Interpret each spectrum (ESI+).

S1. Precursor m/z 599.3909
599.392 100 C31H55N2O9+ (precursor)
184.170 85 C11H22NO+
216.123 81 C10H18NO4+
298.201 42 C16H28NO4+
84.081 41 C5H10N+
159.066 21 C7H11O4+
123.117 20 C9H15+
202.108 13 C9H16NO4+
285.182 11 C14H25N2O4+
86.060 10 C4H8NO+
499.303 10
166.159 10 C11H20N+
86.097 10 C5H12N+
302.197 9 C15H28NO5+
385.270 8 C20H37N2O5+
115.039 8 C5H7O3+
171.077 7 C7H11N2O3+
102.091 7 C5H12NO+
81.070 6 C6H9+
242.137 6
227.140 5 C11H19N2O3+
188.103 5
Assignment: Best ion formula, uncertain: C31H55N2O9+. Estimated probability 0.67. RT = 2.0 min

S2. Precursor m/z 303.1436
143.070 100 C7H11O3+
89.060 79 C4H9O2+
133.086 72 C6H13O3+
102.091 56
87.044 30 C4H7O2+
185.165 24
142.159 22
197.081 22 C10H13O4+
111.044 16 C6H7O2+
101.060 15 C5H9O2+
118.050 15
241.228 13
140.144 12
243.207 11
198.222 11
257.186 10
303.143 8 C14H23O7+ (precursor)
197.165 8
102.055 7
161.081 7 C7H13O4+
154.159 6
125.060 5 C7H9O2+
Assignment: Best ion formula, uncertain: C14H23O7+. This scan alone may not settle the call. Estimated probability 0.75. RT = 2.4 min

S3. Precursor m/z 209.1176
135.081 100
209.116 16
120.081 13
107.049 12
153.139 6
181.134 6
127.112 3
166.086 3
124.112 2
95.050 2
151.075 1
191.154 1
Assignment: Candidate ion formulas, none certain: C12H17O3+ (58% of fragment height). Under C12H17O3+: assigned ions: 135.081 C9H11O+, 107.049 C7H7O+. RT = 1.9 min

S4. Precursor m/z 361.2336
197.165 100 C11H21N2O+
140.143 96 C9H18N+
361.232 93 C17H33N2O6+ (precursor)
154.159 87 C10H20N+
113.060 71 C6H9O2+
142.159 59 C9H20N+
273.217 55 C14H29N2O3+ (loss of C3H4O3)
159.065 41 C7H11O4+
259.238 31 C14H31N2O2+
185.165 31 C10H21N2O+
285.217 30 C15H29N2O3+ (loss of C2H4O3)
143.118 22 C7H15N2O+
187.144 14 C9H19N2O2+
303.228 13 C15H31N2O4+ (loss of C2H2O2)
170.118 13 C9H16NO2+
343.259 12
247.201 12 C12H27N2O3+
88.039 11 C3H6NO2+
212.165 10 C12H22NO2+
229.191 9 C12H25N2O2+
100.112 8 C6H14N+
226.180 8 C13H24NO2+
Assignment: Best ion formula, uncertain: C17H33N2O6+. Estimated probability 0.57. RT = 2.5 min

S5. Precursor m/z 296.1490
296.149 100 C15H22NO5+ (precursor)
131.094 58
227.037 35
113.060 34 C6H9O2+
130.086 13 C6H12NO2+
109.101 13 C8H13+
201.057 11
209.064 11
273.042 11
95.086 11 C7H11+
89.060 7 C4H9O2+
127.075 7 C7H11O2+
183.047 6
83.073 5
173.107 5
139.087 5
129.081 4
171.102 4 C9H15O3+
133.086 4 C6H13O3+
115.075 4 C6H11O2+
86.097 4 C5H12N+
128.079 3
Assignment: Best ion formula, uncertain: C15H22NO5+. This scan alone may not settle the call. Estimated probability 0.69. RT = 2.3 min

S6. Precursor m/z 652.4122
89.060 100 C4H9O2+
133.086 70 C6H13O3+
177.112 18 C8H17O4+
87.044 15 C4H7O2+
86.097 8
110.071 6
156.077 6
131.070 6 C6H11O3+
159.092 5
635.386 5 C28H59O15+ (loss of NH3)
86.060 4
127.087 4
120.081 2
175.097 2
171.077 2
226.119 2
283.174 2
115.087 2
350.181 2
129.102 1
155.082 1
213.123 1
Assignment: Best ion formula, uncertain: C28H62NO15+. Likely class: Organooxygen compounds. Estimated probability 0.90. RT = 2.4 min

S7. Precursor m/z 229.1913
185.165 100 C10H21N2O+ (loss of C2H4O)
229.191 30 C12H25N2O2+ (precursor)
168.138 15 C10H18NO+ (loss of C2H7NO)
140.144 9 C9H18N+ (loss of C3H7NO2)
98.097 9 C6H12N+
112.076 7 C6H10NO+
83.086 5 C6H11+
126.128 4 C8H16N+
126.091 4
112.112 4
97.101 3
168.175 3
98.060 3
100.039 3
142.159 3
123.117 2
201.196 2
151.076 2
151.112 2
83.049 2
87.044 2
111.081 1
Assignment: C12H25N2O2+; most likely C12H24N2O2 as [M+H]+. No structure assigned. Estimated probability 0.81. RT = 2.4 min

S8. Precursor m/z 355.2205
355.221 100 C16H32N2NaO5+ (precursor)
116.071 26 C5H10NO2+
295.199 19 C14H28N2NaO3+ (loss of C2H4O2)
173.092 19 C7H13N2O3+
109.101 10 C8H13+
155.107 8 C9H15O2+
283.199 8 C13H28N2NaO3+ (loss of C3H4O2)
240.123 7
222.113 7
86.097 4 C5H12N+
212.128 4 C11H18NO3+
337.176 4
194.117 4 C11H16NO2+
253.188 3 C12H26N2NaO2+
137.096 3 C9H13O+
338.195 2 C16H29NNaO5+ (loss of NH3)
127.087 1 C6H11N2O+
279.168 1 C13H24N2NaO3+ (loss of C3H8O2)
183.101 1 C10H15O3+
129.102 1 C6H13N2O+
166.123 1 C10H16NO+
337.212 1
Assignment: C16H32N2NaO5+; most likely C16H32N2O5 as [M+Na]+. No structure assigned. Likely class: Carboxylic acids and derivatives. Another ion of the same compound would help confirm this. Estimated probability 0.87. RT = 2.1 min

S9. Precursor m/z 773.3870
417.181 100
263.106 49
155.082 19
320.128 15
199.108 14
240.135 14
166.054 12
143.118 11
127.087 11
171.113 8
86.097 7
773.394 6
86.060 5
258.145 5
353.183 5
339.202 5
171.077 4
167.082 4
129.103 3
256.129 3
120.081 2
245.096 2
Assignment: By mass alone: 171.113 C8H15N2O2+, 155.082 C7H11N2O2+, 86.097 C5H12N+, 86.060 C4H8NO+. RT = 2.0 min

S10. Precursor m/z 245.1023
89.060 100 C4H9O2+
133.086 53 C6H13O3+
111.044 52 C6H7O2+
157.050 30 C7H9O4+ (loss of C4H8O2)
245.102 28 C11H17O6+ (precursor)
113.060 12 C6H9O2+
129.055 6 C6H9O3+
159.047 3
113.023 3
201.076 3
107.071 2
183.065 2
85.029 2
86.097 2
177.058 2
217.089 1
96.995 1
87.044 1
203.038 1
Assignment: Best ion formula, uncertain: C11H17O6+. Estimated probability 0.51. RT = 2.0 min

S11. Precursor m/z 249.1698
87.044 100 C4H7O2+
105.055 83 C4H9O3+
159.102 31 C8H15O3+ (loss of C4H10O2)
117.055 22 C5H9O3+
113.060 17 C6H9O2+
177.112 12 C8H17O4+ (loss of C4H8O)
141.091 12
141.110 10
141.010 9
226.045 9
201.047 9
85.029 7 C4H5O2+
97.101 7 C7H13+
125.016 7
98.105 7
203.148 6
143.127 6
231.139 5
219.057 5
95.085 5 C7H11+
140.107 5
91.054 4 C7H7+
Assignment: Best ion formula, uncertain: C12H25O5+. Estimated probability 0.84. RT = 2.4 min

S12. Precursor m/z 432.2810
89.060 100 C4H9O2+
133.086 74 C6H13O3+
177.112 22 C8H17O4+
415.254 21 C18H39O10+ (loss of NH3)
87.044 6 C4H7O2+
221.139 4
327.202 3
371.228 3
283.175 3
131.070 2
107.070 2
392.761 2
239.150 1
175.097 1
102.091 1
Assignment: [M+NH4]+ of C18H38O10, probably Nonaethylene glycol, OCCOCCOCCOCCOCCOCCOCCOCCOCCO. Likely class: Organooxygen compounds. Estimated probability 0.88. RT = 2.0 min.
Possible structures for C18H38O10 [M+NH4]+ (probability): Nonaethylene glycol, OCCOCCOCCOCCOCCOCCOCCOCCOCCO, p=88%; not listed, p=12%

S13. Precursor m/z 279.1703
86.097 100 C5H12N+
120.081 52 C8H10N+
166.086 14 C9H12NO2+
279.171 12 C15H23N2O3+ (precursor)
233.165 2
149.023 2
123.117 2
88.040 2
215.111 2
113.060 2
171.126 2
132.102 2
102.055 1
172.129 1
81.070 1
202.108 1
216.123 1
Assignment: Tentatively H-Leu-Phe-OH, CC(C)CC(N)C(=O)NC(Cc1ccccc1)C(=O)O or a related isomer (C15H22N2O3, [M+H]+). Likely class: Carboxylic acids and derivatives. Estimated probability 0.53. RT = 2.1 min.
Possible structures for C15H22N2O3 [M+H]+ (probability): H-Leu-Phe-OH, CC(C)CC(N)C(=O)NC(Cc1ccccc1)C(=O)O, p=53%; H-Ile-Phe, CCC(C)C(N)C(=O)NC(Cc1ccccc1)C(=O)O, p=6%; not listed, p=41%

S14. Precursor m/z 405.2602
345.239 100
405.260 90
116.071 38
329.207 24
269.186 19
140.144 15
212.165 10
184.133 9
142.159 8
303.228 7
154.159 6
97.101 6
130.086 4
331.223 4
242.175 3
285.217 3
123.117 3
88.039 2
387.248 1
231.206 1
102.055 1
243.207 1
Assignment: Candidate ion formulas, none certain: C19H37N2O7+ (100% of fragment height). If right, neutral C19H36N2O7, [M+H]+. Under C19H37N2O7+: assigned ions: 345.239 C17H33N2O5+, 329.207 C16H29N2O5+, 303.228 C15H31N2O4+, 269.186 C14H25N2O3+, 212.165 C12H22NO2+, 184.133 C10H18NO2+, 154.159 C10H20N+, 142.159 C9H20N+, 140.144 C9H18N+, 130.086 C6H12NO2+, 116.071 C5H10NO2+, 97.101 C7H13+. Neutral losses: C2H4O2 to 345.239. RT = 2.2 min

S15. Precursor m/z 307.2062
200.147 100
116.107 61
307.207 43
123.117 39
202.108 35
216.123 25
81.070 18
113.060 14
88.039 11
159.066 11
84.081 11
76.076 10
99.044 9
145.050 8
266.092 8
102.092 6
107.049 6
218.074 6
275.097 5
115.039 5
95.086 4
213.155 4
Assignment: By mass alone: 123.117 C9H15+, 116.107 C6H14NO+, 107.049 C7H7O+, 102.092 C5H12NO+, 99.044 C5H7O2+, 88.039 C3H6NO2+, 84.081 C5H10N+, 81.070 C6H9+, 76.076 C3H10NO+. RT = 2.2 min

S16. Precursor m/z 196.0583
196.058 100 C7H11NNaO4+ (precursor)
113.060 54 C6H9O2+ (loss of CH2NNaO2)
110.021 12 C3H5NNaO2+ (loss of C4H6O2)
178.123 7
168.065 6
113.964 6
131.975 4
178.086 4
168.139 4
181.073 3
81.070 2
149.961 2
138.128 1
107.086 1
152.068 1
190.988 1
138.056 1
118.944 1
150.092 1
109.065 1
153.042 1
172.978 1
Assignment: [M+Na]+ of C7H11NO4, probably 2-carbamoyloxyethyl 2-methylprop-2-enoate, C=C(C)C(=O)OCCOC(N)=O. Another ion of the same compound would help confirm this. Estimated probability 0.76. RT = 2.0 min

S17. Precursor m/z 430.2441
216.123 100 C10H18NO4+
430.244 33 C21H36NO8+ (precursor)
159.065 27 C7H11O4+
123.117 24 C9H15+
115.039 11 C5H7O3+
81.070 8 C6H9+
102.091 8 C5H12NO+
99.044 6 C5H7O2+
84.081 6 C5H10N+ tetrahydropyridinium (piperidine type)
176.092 4 C7H14NO4+
242.139 4 C12H20NO4+
298.201 2
95.086 2
133.050 1
Assignment: [M+H]+ of C21H35NO8, probably COC(=O)CCC(=O)OCCN1C(C)(C)CC(OC(=O)CCC(=O)OC)CC1(C)C. Estimated probability 0.78. RT = 2.4 min.
Possible structures for C21H35NO8 [M+H]+ (probability): COC(=O)CCC(=O)OCCN1C(C)(C)CC(OC(=O)CCC(=O)OC)CC1(C)C, p=78%; not listed, p=22%

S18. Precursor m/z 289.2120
87.044 100 C4H7O2+
289.212 68 C14H29N2O4+ (precursor)
158.007 29
185.165 23 C10H21N2O+
108.045 11 C6H6NO+
183.149 8 C10H19N2O+
105.055 8 C4H9O3+
142.159 6 C9H20N+
168.139 4
229.192 2
157.015 2
203.176 2
123.117 2
227.140 2
92.050 2
156.011 1
212.165 1
140.144 1
166.123 1
112.076 1
132.014 1
88.040 1
Assignment: C14H29N2O4+; most likely C14H28N2O4 as [M+H]+. No structure assigned. Likely class: Carboxylic acids and derivatives. Estimated probability 0.84. RT = 2.3 min.
Possible structures for C14H28N2O4 [M+H]+ (probability): CC(=O)OCCOC(=O)NCCCCCCCCCN (in silico), p=16%; not listed, p=84%

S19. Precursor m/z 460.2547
246.134 100 C11H20NO5+
460.255 41 C22H38NO9+ (precursor)
123.117 28 C9H15+
189.076 21 C8H13O5+
216.123 15 C10H18NO4+
84.081 9 C5H10N+
81.070 8 C6H9+
102.091 8 C5H12NO+
101.023 8 C4H5O3+
99.044 8 C5H7O2+
89.060 6 C4H9O2+
115.039 6 C5H7O3+
145.050 5 C6H9O4+
272.149 4 C13H22NO5+
159.065 4
206.103 3
133.086 3
95.086 2
90.063 1
328.212 1
86.097 1
228.122 1
Assignment: C22H38NO9+; most likely C22H37NO9 as [M+H]+. No structure assigned. Estimated probability 0.87. RT = 2.1 min.
Possible structures for C22H37NO9 [M+H]+ (probability): COC(=O)CCC(=O)OC1CC(C)(C)N(CCOC(=O)CCC(=O)OCCO)C(C)(C)C1 (in silico), p=20%; not listed, p=80%

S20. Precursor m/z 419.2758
345.239 100 C17H33N2O5+ (loss of C3H6O2)
419.276 98 C20H39N2O7+ (precursor)
359.255 36 C18H35N2O5+ (loss of C2H4O2)
130.086 33 C6H12NO2+
116.071 29 C5H10NO2+
343.223 19 C17H31N2O5+ (loss of C3H8O2)
283.202 12 C15H27N2O3+
269.186 11 C14H25N2O3+
140.143 7 C9H18N+
357.239 6 C18H33N2O5+ (loss of C2H6O2)
184.133 6 C10H18NO2+
226.180 6 C13H24NO2+
97.101 6 C7H13+
212.165 5 C12H22NO2+
285.217 5 C15H29N2O3+
154.159 5 C10H20N+
317.244 4 C16H33N2O4+
242.175 4
123.117 4
142.159 3
271.202 3
140.107 2
Assignment: Best ion formula, uncertain: C20H39N2O7+. Estimated probability 0.51. RT = 2.3 min

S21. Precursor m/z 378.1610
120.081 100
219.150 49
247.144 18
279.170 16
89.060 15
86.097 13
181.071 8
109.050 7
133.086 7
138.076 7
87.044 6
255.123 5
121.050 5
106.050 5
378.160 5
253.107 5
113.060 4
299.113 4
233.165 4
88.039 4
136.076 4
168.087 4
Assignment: By mass alone: 133.086 C6H13O3+, 120.081 C8H10N+, 109.050 C3H9O4+, 106.050 C3H8NO3+, 89.060 C4H9O2+, 87.044 C4H7O2+, 86.097 C5H12N+. RT = 2.4 min

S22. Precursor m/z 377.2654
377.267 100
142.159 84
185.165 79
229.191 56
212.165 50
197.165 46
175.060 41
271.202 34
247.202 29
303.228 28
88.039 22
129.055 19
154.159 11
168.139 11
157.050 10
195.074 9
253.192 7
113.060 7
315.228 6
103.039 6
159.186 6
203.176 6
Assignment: Candidate ion formulas, none certain: C18H37N2O6+ (97% of fragment height). By mass alone: 168.139 C10H18NO+, 159.186 C9H23N2+, 154.159 C10H20N+, 142.159 C9H20N+, 129.055 C6H9O3+, 103.039 C4H7O3+, 88.039 C3H6NO2+. RT = 2.1 min

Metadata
Organism or sample type: Homo sapiens
Mass spectrometer: Q Exactive
This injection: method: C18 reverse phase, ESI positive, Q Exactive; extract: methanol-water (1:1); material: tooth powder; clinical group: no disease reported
Data set: phase2 1000 teeth
MassIVE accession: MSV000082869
